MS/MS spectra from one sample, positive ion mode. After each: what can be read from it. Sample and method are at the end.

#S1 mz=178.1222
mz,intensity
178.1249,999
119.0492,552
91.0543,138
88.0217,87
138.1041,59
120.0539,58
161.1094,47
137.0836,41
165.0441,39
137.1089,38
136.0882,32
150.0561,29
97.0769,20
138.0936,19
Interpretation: Losses from the precursor: C3H9N to 119.0492. Fragments with one fitting formula: 91.0543 C7H7+. Ranked ion formulas (unconfirmed): C11H16NO+ (50% of fragment height). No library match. RT 6.9 min.

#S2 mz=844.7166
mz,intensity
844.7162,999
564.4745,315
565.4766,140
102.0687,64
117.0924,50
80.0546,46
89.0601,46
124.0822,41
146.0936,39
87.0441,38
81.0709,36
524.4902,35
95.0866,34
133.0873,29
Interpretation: Fragments with one fitting formula: 89.0601 C4H9O2+, 87.0441 C4H7O2+. No confident formula. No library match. RT 7.0 min.

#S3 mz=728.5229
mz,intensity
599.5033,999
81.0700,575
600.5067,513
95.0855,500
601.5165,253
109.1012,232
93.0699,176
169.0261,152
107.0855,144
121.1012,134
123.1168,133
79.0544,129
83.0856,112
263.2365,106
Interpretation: Likely CCCCCC=CCC=CCCCCCCCC(=O)OCC(COP(=O)(O)OC)OC(=O)CCCCCCCC=CCC=CCCCCC or a close isomer (C40H71O8P, [M+NH4]+). RT 6.8 min.
Peaks: 79.0544 = C6H7+; 81.0700 = C6H9+; 83.0856 = C6H11+; 93.0699 = C7H9+; 95.0855 = C7H11+; 107.0855 = C8H11+; 109.1012 = C8H13+; 121.1012 = C9H13+; 123.1168 = C9H15+; 169.0261 = C4H10O5P+; 263.2365 = C18H31O+; 599.5033 = C39H67O4+ (loss of CH8NO4P)
Possible structures for C40H71O8P [M+NH4]+ (probability): CCCCCC=CCC=CCCCCCCCC(=O)OCC(COP(=O)(O)OC)OC(=O)CCCCCCCC=CCC=CCCCCC, p=0.72; CCC=CCC=CCC=CCCCCCCCCCC(=O)OC(COC(=O)CCCCCCCC=CCCCCCC)COP(=O)(O)OC, p=0.03; none of these, p=0.25

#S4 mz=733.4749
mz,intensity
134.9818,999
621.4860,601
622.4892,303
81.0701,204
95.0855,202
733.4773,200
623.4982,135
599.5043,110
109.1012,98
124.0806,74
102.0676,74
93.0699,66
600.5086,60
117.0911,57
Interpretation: Fragments with one fitting formula: 117.0911 C6H13O2+, 109.1012 C8H13+, 95.0855 C7H11+, 93.0699 C7H9+, 81.0701 C6H9+. No confident formula. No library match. RT 6.8 min.

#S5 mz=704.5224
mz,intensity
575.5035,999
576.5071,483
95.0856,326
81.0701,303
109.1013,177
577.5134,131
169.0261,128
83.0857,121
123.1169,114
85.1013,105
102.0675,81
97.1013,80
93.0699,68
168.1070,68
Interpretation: Tentatively CCCCCC=CCC=CCCCCCCCC(=O)OC(COC(=O)CCCCCCCCCCCCCCC)COP(=O)(O)OC or a related isomer (C38H71O8P, [M+NH4]+). Likely class: Glycerophospholipids. RT 6.9 min.
Peaks: 81.0701 = C6H9+; 83.0857 = C6H11+; 85.1013 = C6H13+; 93.0699 = C7H9+; 95.0856 = C7H11+; 97.1013 = C7H13+; 109.1013 = C8H13+; 123.1169 = C9H15+; 169.0261 = C4H10O5P+; 575.5035 = C37H67O4+ (loss of CH8NO4P)
Possible structures for C38H71O8P [M+NH4]+ (probability): CCCCCC=CCC=CCCCCCCCC(=O)OC(COC(=O)CCCCCCCCCCCCCCC)COP(=O)(O)OC, p=0.53; CCCCCC=CCC=CCCCCCCCC(=O)OCC(COP(=O)(O)OC)OC(=O)CCCCCCCCCCCCCCC (in silico), p=0.04; CCCCCC=CCCCCCCCC(=O)OCC(COP(=O)(O)OC)OC(=O)CCCCCCCC=CCCCCCCCCC, p=0.03; none of these, p=0.40

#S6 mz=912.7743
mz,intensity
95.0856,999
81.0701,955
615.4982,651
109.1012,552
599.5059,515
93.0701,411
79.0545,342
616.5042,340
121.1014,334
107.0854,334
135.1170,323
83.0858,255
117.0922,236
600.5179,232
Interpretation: Fragments with one fitting formula: 135.1170 C10H15+, 121.1014 C9H13+, 109.1012 C8H13+, 107.0854 C8H11+, 95.0856 C7H11+, 93.0701 C7H9+, 83.0858 C6H11+, 81.0701 C6H9+, 79.0545 C6H7+. No confident formula. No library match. RT 6.9 min.

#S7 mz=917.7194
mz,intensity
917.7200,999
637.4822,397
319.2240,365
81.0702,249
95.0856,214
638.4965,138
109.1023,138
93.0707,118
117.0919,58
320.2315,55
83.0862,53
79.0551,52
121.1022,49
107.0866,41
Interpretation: Best ion formula, uncertain: C57H98NaO7+. RT 6.9 min.
Peaks: 79.0551 = C6H7+; 81.0702 = C6H9+; 83.0862 = C6H11+; 93.0707 = C7H9+; 95.0856 = C7H11+; 117.0919 = C6H13O2+; 121.1022 = C9H13+; 319.2240 = C18H32NaO3+; 917.7200 = C57H98NaO7+ (precursor)

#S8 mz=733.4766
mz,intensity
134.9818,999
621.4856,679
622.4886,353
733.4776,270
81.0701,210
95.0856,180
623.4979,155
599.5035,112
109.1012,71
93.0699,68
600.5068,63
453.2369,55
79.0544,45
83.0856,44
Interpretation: Tentatively CCCCCC=CCC=CCCCCCCCC(=O)OCC(COP(=O)(O)OC)OC(=O)CCCCCCCC=CCC=CCCCCC or a related isomer (C40H71O8P, [M+Na]+). This scan alone may not settle the call. RT 6.9 min.
Peaks: 79.0544 = C6H7+; 81.0701 = C6H9+; 83.0856 = C6H11+; 93.0699 = C7H9+; 95.0856 = C7H11+; 109.1012 = C8H13+; 134.9818 = CH5NaO4P+; 453.2369 = C22H39NaO6P+; 733.4776 = C40H71NaO8P+ (precursor)
Possible structures for C40H71O8P [M+Na]+ (probability): CCCCCC=CCC=CCCCCCCCC(=O)OCC(COP(=O)(O)OC)OC(=O)CCCCCCCC=CCC=CCCCCC, p=0.57; CCC=CCC=CCC=CCCCCCCCCCC(=O)OC(COC(=O)CCCCCCCC=CCCCCCC)COP(=O)(O)OC, p=0.03; none of these, p=0.40

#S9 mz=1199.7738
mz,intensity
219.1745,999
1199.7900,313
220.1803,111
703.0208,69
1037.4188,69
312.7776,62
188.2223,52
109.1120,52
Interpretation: [M+Na]+ of C73H108O12, probably Antioxidant 1010, CC(C)(C)c1cc(CCC(=O)OCC(COC(=O)CCc2cc(C(C)(C)C)c(O)c(C(C)(C)C)c2)(COC(=O)CCc2cc(C(C)(C)C)c(O)c(C(C)(C)C)c2)COC(=O)CCc2cc(C(C)(C)C)c(O)c(C(C)(C)C)c2)cc(C(C)(C)C)c1O. This scan alone may not settle the call. RT 6.9 min.
Peaks: 219.1745 = C15H23O+ (piece *Cc1cc(C(C)(C)C)c(O)c(C(C)(C)C)c1)
Possible structures for C73H108O12 [M+Na]+ (probability): Antioxidant 1010, CC(C)(C)c1cc(CCC(=O)OCC(COC(=O)CCc2cc(C(C)(C)C)c(O)c(C(C)(C)C)c2)(COC(=O)CCc2cc(C(C)(C)C)c(O)c(C(C)(C)C)c2)COC(=O)CCc2cc(C(C)(C)C)c(O)c(C(C)(C)C)c2)cc(C(C)(C)C)c1O, p=0.89; none of these, p=0.11

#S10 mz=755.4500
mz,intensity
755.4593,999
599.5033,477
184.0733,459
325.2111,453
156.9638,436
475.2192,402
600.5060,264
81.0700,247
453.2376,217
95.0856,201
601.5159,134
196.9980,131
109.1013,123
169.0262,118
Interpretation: Fragments with one fitting formula: 109.1013 C8H13+, 95.0856 C7H11+, 81.0700 C6H9+. No confident formula. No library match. RT 7.0 min.

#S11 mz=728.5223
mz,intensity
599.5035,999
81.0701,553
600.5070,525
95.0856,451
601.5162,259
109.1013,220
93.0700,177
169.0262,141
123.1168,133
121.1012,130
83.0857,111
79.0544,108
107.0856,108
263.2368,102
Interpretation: Best ion formula, uncertain: C40H75NO8P+. RT 6.9 min.
Peaks: 79.0544 = C6H7+; 81.0701 = C6H9+; 83.0857 = C6H11+; 93.0700 = C7H9+; 95.0856 = C7H11+; 107.0856 = C8H11+; 109.1013 = C8H13+; 121.1012 = C9H13+; 123.1168 = C9H15+; 169.0262 = C4H10O5P+; 263.2368 = C18H31O+; 599.5035 = C39H67O4+ (loss of CH8NO4P)

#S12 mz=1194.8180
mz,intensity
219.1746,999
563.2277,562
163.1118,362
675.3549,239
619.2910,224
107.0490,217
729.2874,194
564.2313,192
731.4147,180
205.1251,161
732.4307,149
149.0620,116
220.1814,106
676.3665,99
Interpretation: [M+NH4]+ of C73H108O12, probably Antioxidant 1010, CC(C)(C)c1cc(CCC(=O)OCC(COC(=O)CCc2cc(C(C)(C)C)c(O)c(C(C)(C)C)c2)(COC(=O)CCc2cc(C(C)(C)C)c(O)c(C(C)(C)C)c2)COC(=O)CCc2cc(C(C)(C)C)c(O)c(C(C)(C)C)c2)cc(C(C)(C)C)c1O. RT 7.0 min.
Peaks: 107.0490 = C7H7O+ hydroxybenzyl; 163.1118 = C11H15O+; 219.1746 = C15H23O+ (piece *Cc1cc(C(C)(C)C)c(O)c(C(C)(C)C)c1); 220.1814 = C15H24O+•; 675.3549 = C40H51O9+; 731.4147 = C44H59O9+; 732.4307 = C40H62NO11+
Possible structures for C73H108O12 [M+NH4]+ (probability): Antioxidant 1010, CC(C)(C)c1cc(CCC(=O)OCC(COC(=O)CCc2cc(C(C)(C)C)c(O)c(C(C)(C)C)c2)(COC(=O)CCc2cc(C(C)(C)C)c(O)c(C(C)(C)C)c2)COC(=O)CCc2cc(C(C)(C)C)c(O)c(C(C)(C)C)c2)cc(C(C)(C)C)c1O, p=0.83; none of these, p=0.17

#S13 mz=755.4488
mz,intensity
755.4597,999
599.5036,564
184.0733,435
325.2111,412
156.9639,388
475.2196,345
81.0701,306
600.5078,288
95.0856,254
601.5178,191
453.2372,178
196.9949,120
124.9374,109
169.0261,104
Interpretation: Fragments with one fitting formula: 95.0856 C7H11+, 81.0701 C6H9+. No confident formula. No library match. RT 6.9 min.

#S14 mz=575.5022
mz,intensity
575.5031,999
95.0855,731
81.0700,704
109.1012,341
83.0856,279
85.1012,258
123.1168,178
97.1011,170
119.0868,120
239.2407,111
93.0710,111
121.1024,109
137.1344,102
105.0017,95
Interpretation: Best ion formula, uncertain: C37H67O4+. This spectrum alone may not be enough to confirm it. RT 6.8 min.
Peaks: 81.0700 = C6H9+; 83.0856 = C6H11+; 85.1012 = C6H13+; 95.0855 = C7H11+; 97.1011 = C7H13+; 109.1012 = C8H13+; 123.1168 = C9H15+; 575.5031 = C37H67O4+ (precursor)

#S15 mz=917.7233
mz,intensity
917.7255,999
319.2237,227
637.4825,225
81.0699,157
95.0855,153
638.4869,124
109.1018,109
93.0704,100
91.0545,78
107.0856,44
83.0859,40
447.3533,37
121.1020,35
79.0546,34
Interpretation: Best ion formula, uncertain: C57H98NaO7+. RT 7.0 min.
Peaks: 79.0546 = C6H7+; 81.0699 = C6H9+; 83.0859 = C6H11+; 91.0545 = C7H7+; 93.0704 = C7H9+; 95.0855 = C7H11+; 107.0856 = C8H11+; 109.1018 = C8H13+; 121.1020 = C9H13+; 319.2237 = C18H32NaO3+; 638.4869 = C39H67NaO5+•; 917.7255 = C57H98NaO7+ (precursor)

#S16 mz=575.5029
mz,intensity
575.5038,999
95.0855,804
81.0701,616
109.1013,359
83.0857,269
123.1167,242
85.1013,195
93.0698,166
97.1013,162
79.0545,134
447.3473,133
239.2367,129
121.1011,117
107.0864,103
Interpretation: Ranked ion formulas (unconfirmed): C37H67O4+ (73% of fragment height). Top candidate: [M+H]+ of C37H66O4. Under C37H67O4+: fragments: 447.3473 C28H47O4+, 239.2367 C16H31O+, 123.1167 C9H15+, 121.1011 C9H13+, 109.1013 C8H13+, 107.0864 C8H11+, 97.1013 C7H13+, 95.0855 C7H11+, 93.0698 C7H9+, 85.1013 C6H13+, 83.0857 C6H11+, 81.0701 C6H9+, 79.0545 C6H7+. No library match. RT 6.9 min.

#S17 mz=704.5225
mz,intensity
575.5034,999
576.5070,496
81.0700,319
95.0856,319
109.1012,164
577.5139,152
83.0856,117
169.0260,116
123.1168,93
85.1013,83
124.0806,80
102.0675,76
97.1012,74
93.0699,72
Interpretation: C38H75NO8P+; most likely C38H71O8P as [M+NH4]+. No structure assigned. Likely class: Glycerophospholipids. RT 7.0 min.
Peaks: 81.0700 = C6H9+; 83.0856 = C6H11+; 85.1013 = C6H13+; 93.0699 = C7H9+; 95.0856 = C7H11+; 97.1012 = C7H13+; 109.1012 = C8H13+; 123.1168 = C9H15+; 169.0260 = C4H10O5P+; 575.5034 = C37H67O4+ (loss of CH8NO4P)
Possible structures for C38H71O8P [M+NH4]+ (probability): CCCCCC=CCC=CCCCCCCCC(=O)OC(COC(=O)CCCCCCCCCCCCCCC)COP(=O)(O)OC, p=0.30; CCCCCC=CCC=CCCCCCCCC(=O)OCC(COP(=O)(O)OC)OC(=O)CCCCCCCCCCCCCCC (in silico), p=0.04; none of these, p=0.66

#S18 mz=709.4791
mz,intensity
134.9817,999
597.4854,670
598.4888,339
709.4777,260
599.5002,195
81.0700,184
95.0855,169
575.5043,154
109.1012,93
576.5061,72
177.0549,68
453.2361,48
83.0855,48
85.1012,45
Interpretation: Tentatively CCCCCC=CCC=CCCCCCCCCCC(=O)OC(COC(=O)CCCCCCCCCCCCC)COP(=O)(O)OC or a related isomer (C38H71O8P, [M+Na]+). Likely class: Glycerophospholipids. RT 6.8 min.
Peaks: 81.0700 = C6H9+; 83.0855 = C6H11+; 85.1012 = C6H13+; 95.0855 = C7H11+; 109.1012 = C8H13+; 134.9817 = CH5NaO4P+; 177.0549 = C10H9O3+; 575.5043 = C37H67O4+ (loss of CH4NaO4P); 599.5002 = C37H68NaO4+ (loss of CH3O4P); 709.4777 = C38H71NaO8P+ (precursor)
Possible structures for C38H71O8P [M+Na]+ (probability): CCCCCC=CCC=CCCCCCCCC(=O)OC(COC(=O)CCCCCCCCCCCCCCC)COP(=O)(O)OC, p=0.21; CCCC=CCC=CCCCCCCCC(=O)OC(COC(=O)CCCCCCCCCCCCCCCCC)COP(=O)(O)OC, p=0.04; CCCCCC=CCC=CCCCCCCCCCC(=O)OC(COC(=O)CCCCCCCCCCCCC)COP(=O)(O)OC, p=0.03; CCCCCCC=CCC=CCCCCCCCC(=O)OC(COC(=O)CCCCCCCCCCCCCC)COP(=O)(O)OC, p=0.03; none of these, p=0.69

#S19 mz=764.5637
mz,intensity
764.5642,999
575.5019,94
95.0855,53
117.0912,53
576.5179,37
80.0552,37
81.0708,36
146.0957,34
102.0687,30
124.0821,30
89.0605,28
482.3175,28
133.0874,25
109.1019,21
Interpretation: A weak lead: HexCer 36:2;O3, C42H79NO9, [M+Na]+. This scan alone may not settle the call. RT 6.9 min.
Peaks: 81.0708 = C6H9+; 95.0855 = C7H11+; 109.1019 = C8H13+; 117.0912 = C6H13O2+; 146.0957 = C10H12N+; 764.5642 = C42H79NNaO9+ (precursor)

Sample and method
Organism: Zea mays with Bacillus subtilis
Acquired on: Q-Exactive
Preparation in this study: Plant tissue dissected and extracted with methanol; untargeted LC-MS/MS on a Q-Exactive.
Treatment: Bacillus subtilis inoculation
Material: corn plant tissue
Extract: methanol
Dataset: Corn-Bacillus Interaction V
MassIVE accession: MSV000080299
